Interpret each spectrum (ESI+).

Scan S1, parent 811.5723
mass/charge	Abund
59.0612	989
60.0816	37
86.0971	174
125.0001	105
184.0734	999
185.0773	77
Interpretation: Tentative composition C45H81NO9P+. Eluted at 8.1 min.

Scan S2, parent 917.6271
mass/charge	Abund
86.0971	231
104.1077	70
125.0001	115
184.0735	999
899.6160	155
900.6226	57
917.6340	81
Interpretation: Precursor loses H2O to 899.6160. Fragments with one fitting formula: 104.1077 C5H14NO+, 86.0971 C5H12N+. Eluted at 9.4 min.

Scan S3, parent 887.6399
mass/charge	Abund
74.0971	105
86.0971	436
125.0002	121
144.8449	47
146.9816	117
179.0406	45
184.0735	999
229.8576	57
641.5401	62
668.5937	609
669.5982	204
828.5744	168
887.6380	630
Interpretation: Precursor loses C3H9N to 828.5744. Fragments with one fitting formula: 86.0971 C5H12N+, 74.0971 C4H12N+. Eluted at 9.2 min.

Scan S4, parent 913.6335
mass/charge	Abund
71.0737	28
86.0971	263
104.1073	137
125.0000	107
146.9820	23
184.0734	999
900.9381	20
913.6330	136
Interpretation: Fragments with one fitting formula: 104.1073 C5H14NO+, 86.0971 C5H12N+. Eluted at 9.6 min.

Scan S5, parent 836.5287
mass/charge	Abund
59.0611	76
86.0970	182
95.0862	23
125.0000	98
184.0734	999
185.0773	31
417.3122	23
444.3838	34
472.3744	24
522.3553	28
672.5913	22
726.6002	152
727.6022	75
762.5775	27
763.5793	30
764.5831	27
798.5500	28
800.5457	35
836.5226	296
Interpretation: Fragments with one fitting formula: 86.0970 C5H12N+, 59.0611 C2H7N2+. Eluted at 9.3 min.

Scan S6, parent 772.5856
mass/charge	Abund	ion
60.0817	40
67.0550	77	C5H7+
69.0707	77	C5H9+
81.0705	144	C6H9+
83.0862	53	C6H11+
86.0970	173	C5H12N+
95.0861	122	C7H11+
97.1017	50	C7H13+
109.1015	77	C8H13+
125.0000	88	C2H6O4P+
184.0734	999
185.0770	66
263.2370	48	C18H31O+
337.2736	75	C21H37O3+
373.2503	43	C20H38O4P+
375.2483	39
405.2766	217	C21H42O5P+
406.2799	100
407.2741	187
705.4769	38
737.5076	100
772.5856	107	C43H83NO8P+ precursor
Interpretation: Tentative composition C43H83NO8P+. Confidence 0.89. Eluted at 8.1 min.

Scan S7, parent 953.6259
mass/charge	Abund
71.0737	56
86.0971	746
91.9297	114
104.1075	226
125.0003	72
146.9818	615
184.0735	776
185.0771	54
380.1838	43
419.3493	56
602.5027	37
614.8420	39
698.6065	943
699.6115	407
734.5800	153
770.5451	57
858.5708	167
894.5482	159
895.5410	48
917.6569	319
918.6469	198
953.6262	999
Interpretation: Precursor loses HCl to 917.6569. Fragments with one fitting formula: 104.1075 C5H14NO+, 86.0971 C5H12N+. Possible markers: 104.1075 (choline). Eluted at 9.5 min.

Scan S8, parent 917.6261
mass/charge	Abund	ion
71.0736	23
86.0970	221	C5H12N+
104.1074	43	C5H14NO+
125.0001	107	C2H6O4P+
146.9816	52
184.0735	999
185.0769	37
649.5121	24
832.5814	54
833.5812	21
899.6151	86	C48H88N2O11P+ (loss of H2O)
900.6094	30
917.6314	70	C48H90N2O12P+ precursor
Interpretation: Tentative composition C48H90N2O12P+. This scan alone may not settle the call. Confidence 0.81. Eluted at 8.9 min.

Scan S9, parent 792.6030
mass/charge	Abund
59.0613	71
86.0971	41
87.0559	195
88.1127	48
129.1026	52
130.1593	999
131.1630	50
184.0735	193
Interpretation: Fragments with one fitting formula: 130.1593 C8H20N+, 87.0559 C3H7N2O+, 59.0613 C2H7N2+. Eluted at 9.2 min.

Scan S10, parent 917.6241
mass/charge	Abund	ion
86.0971	156	C5H12N+
104.1074	20
125.0000	106	C2H6O4P+
184.0735	999
185.0772	55
917.6265	45	C48H90N2O12P+ precursor
Interpretation: Tentative composition C48H90N2O12P+. This scan alone may not settle the call. Confidence 0.55. Eluted at 8.5 min.

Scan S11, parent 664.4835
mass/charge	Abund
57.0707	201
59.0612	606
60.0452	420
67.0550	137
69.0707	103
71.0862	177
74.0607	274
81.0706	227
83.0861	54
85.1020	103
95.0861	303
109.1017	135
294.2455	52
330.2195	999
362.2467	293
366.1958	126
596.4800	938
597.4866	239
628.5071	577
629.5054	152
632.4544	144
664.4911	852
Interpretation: Precursor loses HCl to 628.5071. Fragments with one fitting formula: 109.1017 C8H13+, 95.0861 C7H11+, 85.1020 C6H13+, 83.0861 C6H11+, 81.0706 C6H9+, 74.0607 C3H8NO+, 71.0862 C5H11+, 69.0707 C5H9+, 67.0550 C5H7+, 60.0452 C2H6NO+, 59.0612 C2H7N2+, 57.0707 C4H9+. Candidate ion formulas, none certain: C37H66N3O7+ 0.10. Eluted at 8.2 min.

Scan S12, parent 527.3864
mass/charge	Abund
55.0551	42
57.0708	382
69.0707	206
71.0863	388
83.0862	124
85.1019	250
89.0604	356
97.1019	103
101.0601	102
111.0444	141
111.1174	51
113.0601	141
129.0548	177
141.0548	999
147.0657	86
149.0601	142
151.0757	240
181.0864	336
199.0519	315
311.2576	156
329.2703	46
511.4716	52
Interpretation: Fragments with one fitting formula: 111.1174 C8H15+, 97.1019 C7H13+, 89.0604 C4H9O2+, 85.1019 C6H13+, 83.0862 C6H11+, 71.0863 C5H11+, 69.0707 C5H9+, 57.0708 C4H9+. Possible markers: 89.0604 (polyethylene glycol unit). Candidate ion formulas, none certain: C29H55N2O4S+ 0.24; C30H56O5P+ 0.12. Eluted at 8.7 min.

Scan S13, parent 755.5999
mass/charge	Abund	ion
59.0611	45	C2H7N2+
71.0737	38
86.0971	383	C5H12N+
88.1127	228	C5H14N+
89.1161	59
95.0858	32	C7H11+
128.9646	35
146.9818	579
153.9307	28
184.0740	122
367.3375	36
400.7289	31
550.5574	57	C36H72NO2+
567.4387	32
572.5389	420
573.5416	114
696.5297	274	C38H76NNaO6P+ (loss of C3H9N)
697.5311	49
755.6030	999	C41H85N2NaO6P+ precursor
Interpretation: Likely formula C41H85N2O6P ([M+Na]+, ion C41H85N2NaO6P+). Class: Sphingolipids. Confidence 0.87. Eluted at 9.1 min.

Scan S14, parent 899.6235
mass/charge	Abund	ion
86.0972	398	C5H12N+
125.0006	180	C2H6O4P+
146.8155	36
146.9827	164
184.0735	999
289.2368	40	C16H33O4+
317.8436	35
648.5685	213
733.7227	43
831.6331	271
832.6055	84
Interpretation: A weak lead: PC 44:10, C52H84NO8P, [M+NH4]+. Confidence 0.60. Eluted at 9.0 min.

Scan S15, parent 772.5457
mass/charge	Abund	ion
67.0550	97	C5H7+
69.0706	97	C5H9+
81.0705	141	C6H9+
83.0862	79	C6H11+
86.0970	187	C5H12N+
93.0704	41	C7H9+
95.0861	141	C7H11+
97.1017	55	C7H13+
109.1016	90	C8H13+
125.0000	95	C2H6O4P+
133.1014	41	C10H13+
184.0734	999
185.0769	78
186.0780	38
263.2371	56	C18H31O+
337.2733	84	C21H37O3+
373.2510	55
375.2486	43
405.2765	259	C21H42O5P+
406.2802	115
407.2743	192
737.5095	110	C42H74O8P+ (loss of H2O + NH3)
Interpretation: Probably PC 34:3;O, C42H78NO9P, as [M+H]+. This scan alone may not settle the call. Confidence 0.70. Eluted at 8.1 min.

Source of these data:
Source: Homo sapiens
Study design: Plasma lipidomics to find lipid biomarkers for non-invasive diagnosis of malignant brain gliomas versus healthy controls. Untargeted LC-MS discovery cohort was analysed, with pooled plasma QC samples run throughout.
Extract: chloroform/methanol (2:1)
Material: plasma
Dataset: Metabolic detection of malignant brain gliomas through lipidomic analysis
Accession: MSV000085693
